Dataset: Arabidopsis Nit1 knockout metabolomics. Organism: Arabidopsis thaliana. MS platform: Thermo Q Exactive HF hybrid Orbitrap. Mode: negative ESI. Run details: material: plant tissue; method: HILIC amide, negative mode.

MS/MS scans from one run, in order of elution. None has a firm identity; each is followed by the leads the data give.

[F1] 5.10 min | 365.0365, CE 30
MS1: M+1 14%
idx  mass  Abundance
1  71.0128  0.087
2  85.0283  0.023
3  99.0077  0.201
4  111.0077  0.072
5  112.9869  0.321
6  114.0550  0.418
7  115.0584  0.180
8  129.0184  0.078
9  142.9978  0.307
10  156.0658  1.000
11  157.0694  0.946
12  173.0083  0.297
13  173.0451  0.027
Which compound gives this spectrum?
Best ion formula, uncertain: C12H13O13-. Another ion of the same compound would help confirm this. Some main peaks are unassigned, so the spectrum may be mixed.

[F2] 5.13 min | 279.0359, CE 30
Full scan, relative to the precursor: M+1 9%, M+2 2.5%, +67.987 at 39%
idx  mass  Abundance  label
1  57.0333  0.071  C3H5O-
2  71.0126  0.138  C3H3O2-
3  73.0280  0.033
4  83.0124  0.052  C4H3O2-
5  85.0283  0.068  C4H5O2-
6  87.0076  1.000  C3H3O3-
7  99.0076  0.478  C4H3O3-
8  111.0076  0.216  C5H3O3-
9  112.9869  0.593  C4HO4-
10  129.0184  0.111  C5H5O4-
11  142.9977  0.174  C5H3O5-
12  173.0083  0.107  C6H5O6-
What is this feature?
Best ion formula, uncertain: C9H11O10-. Another ion of the same compound would help confirm this. (p = 0.87)

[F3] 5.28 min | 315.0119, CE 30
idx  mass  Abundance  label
1  57.9744  0.148  CNS-
2  79.9562  0.385
3  80.9639  0.047  HO3S-
4  96.9589  1.000  HO4S-
5  112.9362  0.047  HO3S2-
6  170.0475  0.023
7  172.0223  0.096
8  185.0176  0.036
9  187.0334  0.040  C6H7N2O5-
10  202.0207  0.128
11  205.0434  0.042  C10H9N2OS-
12  235.0556  0.031
13  251.0139  0.123
14  283.9933  0.654
15  315.0104  0.139  C11H11N2O5S2- precursor
What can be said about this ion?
Best ion formula, uncertain: C11H11N2O5S2-. (p = 0.66)

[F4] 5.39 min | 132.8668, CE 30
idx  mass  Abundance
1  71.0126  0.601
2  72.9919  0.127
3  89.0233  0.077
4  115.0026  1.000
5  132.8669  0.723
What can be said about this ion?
No formula scored well. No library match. The spectrum may be mixed.

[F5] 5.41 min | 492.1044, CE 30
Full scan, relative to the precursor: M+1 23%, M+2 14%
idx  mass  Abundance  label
1  74.9898  0.119  C2H3OS-
2  79.9561  0.043
3  95.9511  0.144
4  96.9589  1.000  HO4S-
5  250.0944  0.025
6  259.0130  0.043
7  492.1047  0.270  C16H30NO10S3- precursor
Which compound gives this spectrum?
Likely (Methylsulfinyl)octyl glucosinolate, C[S+]([O-])CCCCCCCCC(=NOS(=O)(=O)O)SC1OC(CO)C(O)C(O)C1O or a close isomer (C16H31NO10S3, [M-H]-). Class: Organooxygen compounds. (p = 0.77).
Ranked candidates for C16H31NO10S3 [M-H]-: 0.34 (Methylsulfinyl)octyl glucosinolate, C[S+]([O-])CCCCCCCCC(=NOS(=O)(=O)O)SC1OC(CO)C(O)C(O)C1O | 0.66 not listed

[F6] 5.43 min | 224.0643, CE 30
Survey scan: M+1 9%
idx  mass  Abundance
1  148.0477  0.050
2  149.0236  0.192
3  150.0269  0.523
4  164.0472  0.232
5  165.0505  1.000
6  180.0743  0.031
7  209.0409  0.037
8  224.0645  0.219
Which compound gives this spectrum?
The ion is C11H11O5-. What was isolated is the M+1 isotope of that ion.

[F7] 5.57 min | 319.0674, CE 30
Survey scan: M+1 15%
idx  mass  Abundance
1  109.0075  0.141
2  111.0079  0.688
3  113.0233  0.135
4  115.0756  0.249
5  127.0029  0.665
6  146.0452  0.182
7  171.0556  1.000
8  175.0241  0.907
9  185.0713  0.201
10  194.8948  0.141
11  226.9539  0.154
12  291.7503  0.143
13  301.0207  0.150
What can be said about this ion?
By mass alone: 127.0029 C5H3O4-, 113.0233 C5H5O3-, 111.0079 C5H3O3-. Candidate ion formulas, none certain: C13H11N4O6- 0.11. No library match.

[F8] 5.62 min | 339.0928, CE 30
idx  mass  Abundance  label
1  71.0126  0.112  C3H3O2-
2  115.0026  0.235  C4H3O4-
3  133.0133  1.000  C4H5O5-
4  147.0442  0.028
5  149.0236  0.135  C8H5O3-
6  164.0472  0.648  C9H8O3-•
7  179.0709  0.061  C10H11O3-
8  223.0611  0.898
What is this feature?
Best ion formula, uncertain: C12H19O11-. Another ion of the same compound would help confirm this. (p = 0.89) The spectrum may be mixed.

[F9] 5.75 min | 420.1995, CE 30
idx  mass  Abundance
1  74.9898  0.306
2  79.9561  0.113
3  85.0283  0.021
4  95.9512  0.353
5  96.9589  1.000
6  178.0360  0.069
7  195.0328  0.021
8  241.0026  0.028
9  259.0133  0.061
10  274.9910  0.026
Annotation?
Candidate ion formulas, none certain: C18H34N3O4S2- 0.15. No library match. The spectrum may be mixed.

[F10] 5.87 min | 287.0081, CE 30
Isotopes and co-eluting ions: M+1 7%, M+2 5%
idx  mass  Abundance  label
1  94.9797  1.000  CH3O3S-
What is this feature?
Ion C7H11O10S-, likely [M+HCOO]- of C6H10O8S; structure open. Another ion of the same compound would help confirm this. (p = 0.90)

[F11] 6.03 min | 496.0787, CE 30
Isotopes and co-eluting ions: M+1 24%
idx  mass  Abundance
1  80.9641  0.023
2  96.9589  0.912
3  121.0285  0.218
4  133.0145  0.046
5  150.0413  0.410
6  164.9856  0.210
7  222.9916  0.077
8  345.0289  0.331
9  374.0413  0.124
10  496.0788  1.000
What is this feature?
Best ion formula, uncertain: C17H23N2O11S2-. What was isolated is the M+1 isotope of that ion. (p = 0.85)

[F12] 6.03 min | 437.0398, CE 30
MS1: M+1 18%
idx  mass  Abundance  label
1  96.9589  1.000  HO4S-
2  114.9329  0.062
What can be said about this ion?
Best ion formula, uncertain: C15H17O13S-. Another ion of the same compound would help confirm this. (p = 0.81)

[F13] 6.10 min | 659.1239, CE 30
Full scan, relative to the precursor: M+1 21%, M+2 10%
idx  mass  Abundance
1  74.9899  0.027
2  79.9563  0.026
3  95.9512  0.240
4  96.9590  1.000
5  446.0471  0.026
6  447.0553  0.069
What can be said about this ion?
Reads as inorganic or metal-containing ion. (p = 0.80)

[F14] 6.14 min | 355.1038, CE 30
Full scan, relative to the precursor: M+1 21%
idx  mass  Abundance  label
1  71.0126  0.101  C3H3O2-
2  73.0282  0.122  C3H5O2-
3  83.0489  0.047  C5H7O-
4  111.0442  0.104  C6H7O2-
5  115.0025  0.129  C4H3O4-
6  115.0389  0.087  C5H7O3-
7  127.0388  0.119  C6H7O3-
8  133.1013  0.192  C10H13-
9  151.1120  0.193  C10H15O-
10  177.0911  0.091  C11H13O2-
11  181.0163  0.022
12  195.1022  0.259  C11H15O3-
13  239.0646  0.023
14  239.0925  1.000
What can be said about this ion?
Ion C16H19O9-, likely [M-H]- of C16H20O9; structure open. (p = 0.70)

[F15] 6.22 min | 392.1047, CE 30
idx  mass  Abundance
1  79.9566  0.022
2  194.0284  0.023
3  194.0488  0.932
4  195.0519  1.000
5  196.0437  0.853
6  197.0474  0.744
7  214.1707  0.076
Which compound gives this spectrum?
Candidate ion formulas, none certain: C15H22NO9S- 0.12. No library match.

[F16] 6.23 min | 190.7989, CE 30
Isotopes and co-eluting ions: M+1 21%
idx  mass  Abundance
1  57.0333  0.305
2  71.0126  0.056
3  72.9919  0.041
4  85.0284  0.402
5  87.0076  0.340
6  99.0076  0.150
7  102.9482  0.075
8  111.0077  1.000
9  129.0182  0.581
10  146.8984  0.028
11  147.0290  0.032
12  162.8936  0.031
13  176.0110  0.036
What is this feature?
No formula scored well. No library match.

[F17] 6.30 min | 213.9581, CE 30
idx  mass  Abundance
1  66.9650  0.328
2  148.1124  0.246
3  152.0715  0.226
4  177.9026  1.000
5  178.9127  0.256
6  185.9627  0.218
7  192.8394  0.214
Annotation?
Reads as inorganic or metal-containing ion. (p = 0.65)

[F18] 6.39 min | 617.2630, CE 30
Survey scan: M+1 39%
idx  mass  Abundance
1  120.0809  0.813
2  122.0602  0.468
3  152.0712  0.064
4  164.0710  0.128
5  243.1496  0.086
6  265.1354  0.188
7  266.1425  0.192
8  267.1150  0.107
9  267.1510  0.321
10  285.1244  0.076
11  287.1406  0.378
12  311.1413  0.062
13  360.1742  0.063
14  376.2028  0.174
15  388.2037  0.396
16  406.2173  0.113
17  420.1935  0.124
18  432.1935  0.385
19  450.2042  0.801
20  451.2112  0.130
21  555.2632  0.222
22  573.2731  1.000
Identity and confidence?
By mass alone: 152.0712 C8H10NO2-, 120.0809 C8H10N-. No formula scored well. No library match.

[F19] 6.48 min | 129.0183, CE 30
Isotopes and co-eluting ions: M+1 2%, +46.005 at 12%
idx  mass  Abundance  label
1  55.5155  0.094
2  57.0333  0.648  C3H5O- (loss of C2O3)
3  61.1957  0.100
4  63.7980  0.095
5  67.0177  1.000  C4H3O- (loss of CH2O3)
What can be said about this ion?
The ion is C5H5O4-. (p = 1.00)

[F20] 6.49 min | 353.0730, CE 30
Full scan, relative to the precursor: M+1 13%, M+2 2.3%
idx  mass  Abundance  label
1  57.0334  0.103  C3H5O-
2  73.0395  0.027
3  99.0441  0.162  C5H7O2-
4  101.0233  0.049  C4H5O3-
5  161.0448  1.000  C6H9O5-
6  214.1643  0.171
7  334.3257  0.025
Identity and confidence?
Best ion formula, uncertain: C12H17O12-. (p = 0.87)

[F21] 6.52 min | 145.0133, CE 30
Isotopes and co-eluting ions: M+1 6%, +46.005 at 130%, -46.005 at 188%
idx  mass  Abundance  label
1  71.0125  1.000  C3H3O2- (loss of C2H2O3)
2  84.9291  0.127
3  87.0077  0.234  C3H3O3- (loss of C2H2O2)
4  115.0028  0.682  C4H3O4- (loss of CH2O)
5  115.9201  0.192
6  130.8431  0.126
7  145.0137  0.295  C5H5O5- precursor
What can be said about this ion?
Best ion formula, uncertain: C5H5O5-. Another ion of the same compound would help confirm this. (p = 0.79)

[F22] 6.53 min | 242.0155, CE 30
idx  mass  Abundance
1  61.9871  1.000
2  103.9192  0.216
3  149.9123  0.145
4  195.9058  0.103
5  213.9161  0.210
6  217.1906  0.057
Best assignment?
Reads as inorganic or metal-containing ion. (p = 0.80)
